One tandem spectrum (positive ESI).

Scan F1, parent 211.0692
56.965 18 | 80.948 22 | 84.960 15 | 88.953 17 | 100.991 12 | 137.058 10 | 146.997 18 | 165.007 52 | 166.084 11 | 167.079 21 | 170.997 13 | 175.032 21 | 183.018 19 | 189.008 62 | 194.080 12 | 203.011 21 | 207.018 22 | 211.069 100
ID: Best ion formula, uncertain: C7H12N2NaO4+. This ion alone may not settle the call. Some main peaks are unassigned, so the spectrum may be mixed. tR 27 s.

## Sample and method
Organism or sample type: Mus musculus
Acquired on: Q Exactive
Time: 10 weeks
Material: blood plasma
Data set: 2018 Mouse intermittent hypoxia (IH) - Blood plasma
